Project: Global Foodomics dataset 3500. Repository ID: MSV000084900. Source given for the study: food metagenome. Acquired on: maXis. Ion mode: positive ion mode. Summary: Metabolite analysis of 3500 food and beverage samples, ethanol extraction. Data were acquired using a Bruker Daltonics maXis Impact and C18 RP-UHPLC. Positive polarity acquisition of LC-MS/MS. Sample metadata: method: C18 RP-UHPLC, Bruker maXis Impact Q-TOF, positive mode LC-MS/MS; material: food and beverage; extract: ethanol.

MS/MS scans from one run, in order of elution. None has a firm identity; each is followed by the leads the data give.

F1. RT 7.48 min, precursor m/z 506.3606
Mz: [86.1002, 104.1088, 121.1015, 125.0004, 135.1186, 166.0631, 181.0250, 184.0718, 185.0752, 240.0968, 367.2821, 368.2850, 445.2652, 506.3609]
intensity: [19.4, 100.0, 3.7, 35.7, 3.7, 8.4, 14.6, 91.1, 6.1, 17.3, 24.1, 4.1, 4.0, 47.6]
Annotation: Ion formula C26H53NO6P+; adduct and structure open.
Assigned peaks: 506.3609 C26H53NO6P+ precursor; 240.0968 C8H19NO5P+; 184.0718 C5H15NO4P+; 181.0250 C5H10O5P+; 125.0004 C2H6O4P+

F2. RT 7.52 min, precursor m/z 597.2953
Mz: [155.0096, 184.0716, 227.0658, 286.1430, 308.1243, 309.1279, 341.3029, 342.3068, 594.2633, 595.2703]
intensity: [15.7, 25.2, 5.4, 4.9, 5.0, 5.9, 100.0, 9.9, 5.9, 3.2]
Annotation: Ion formula C36H41N2O6+; adduct and structure open. A better scan would help confirm this. Some main peaks are unassigned, so the spectrum may be mixed.

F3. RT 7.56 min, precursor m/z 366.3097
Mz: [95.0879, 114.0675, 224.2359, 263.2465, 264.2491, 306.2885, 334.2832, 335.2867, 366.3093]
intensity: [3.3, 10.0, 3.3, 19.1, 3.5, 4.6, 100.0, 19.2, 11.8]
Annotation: C21H40N3O2+; most likely C21H39N3O2 as [M+H]+. No structure assigned.
Assigned peaks: 366.3093 C21H40N3O2+ precursor; 334.2832 C20H36N3O+ (CH4O lost); 306.2885 C19H36N3+ (C2H4O2 lost); 263.2465 C17H31N2+ (C4H9NO2 lost)

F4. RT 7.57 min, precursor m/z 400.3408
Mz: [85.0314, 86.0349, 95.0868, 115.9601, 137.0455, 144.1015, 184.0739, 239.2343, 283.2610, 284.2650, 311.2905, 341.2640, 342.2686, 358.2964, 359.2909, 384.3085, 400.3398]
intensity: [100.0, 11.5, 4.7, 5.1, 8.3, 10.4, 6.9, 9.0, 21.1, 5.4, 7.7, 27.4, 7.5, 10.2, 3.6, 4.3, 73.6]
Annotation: Ion formula C23H46NO4+; adduct and structure open.

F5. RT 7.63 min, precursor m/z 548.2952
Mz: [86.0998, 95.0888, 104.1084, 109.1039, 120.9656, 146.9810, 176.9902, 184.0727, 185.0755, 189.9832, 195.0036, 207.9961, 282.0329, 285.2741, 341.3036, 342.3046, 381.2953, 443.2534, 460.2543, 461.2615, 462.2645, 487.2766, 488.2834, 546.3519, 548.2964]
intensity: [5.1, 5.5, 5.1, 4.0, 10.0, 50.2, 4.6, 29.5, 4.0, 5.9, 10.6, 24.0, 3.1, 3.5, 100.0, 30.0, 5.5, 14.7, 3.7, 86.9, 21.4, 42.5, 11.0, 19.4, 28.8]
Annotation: A weak lead: LPS 18:0, C24H48NO9P, [M+Na]+.
Assigned peaks: 548.2964 C24H48NNaO9P+ precursor; 487.2766 C23H45NaO7P+ (CH3NO2 lost); 341.3036 C21H41O3+; 146.9810 C2H5NaO4P+; 104.1084 C5H14NO+

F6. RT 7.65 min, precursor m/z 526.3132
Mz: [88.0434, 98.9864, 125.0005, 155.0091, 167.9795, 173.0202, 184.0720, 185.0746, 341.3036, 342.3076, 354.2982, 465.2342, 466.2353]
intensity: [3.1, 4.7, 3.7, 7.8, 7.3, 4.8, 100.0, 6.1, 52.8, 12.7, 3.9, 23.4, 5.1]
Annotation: A weak lead: LPS 18:0, C24H48NO9P, [M+H]+.
Assigned peaks: 341.3036 C21H41O3+ (C3H8NO6P lost); 184.0720 C5H15NO4P+; 173.0202 C3H10O6P+; 155.0091 C3H8O5P+

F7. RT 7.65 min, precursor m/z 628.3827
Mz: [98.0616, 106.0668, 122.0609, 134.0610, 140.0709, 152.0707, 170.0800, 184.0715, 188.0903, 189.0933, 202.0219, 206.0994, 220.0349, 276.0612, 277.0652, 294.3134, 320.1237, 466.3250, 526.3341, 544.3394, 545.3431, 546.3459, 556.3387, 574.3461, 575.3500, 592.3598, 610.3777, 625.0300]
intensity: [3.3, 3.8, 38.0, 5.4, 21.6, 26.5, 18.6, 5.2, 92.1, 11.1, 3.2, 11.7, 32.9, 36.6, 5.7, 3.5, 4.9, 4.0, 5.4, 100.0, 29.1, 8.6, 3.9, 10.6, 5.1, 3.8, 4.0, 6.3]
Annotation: Tentative formulas, best first: C36H54NO8+ 0.12.

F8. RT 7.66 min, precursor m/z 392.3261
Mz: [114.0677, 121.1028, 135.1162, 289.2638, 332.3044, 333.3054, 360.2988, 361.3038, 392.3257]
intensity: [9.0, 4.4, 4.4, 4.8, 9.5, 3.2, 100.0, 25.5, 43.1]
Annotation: Neutral losses: CH4O to 360.2988. Tentative formulas, best first: C23H42N3O2+ 0.27.
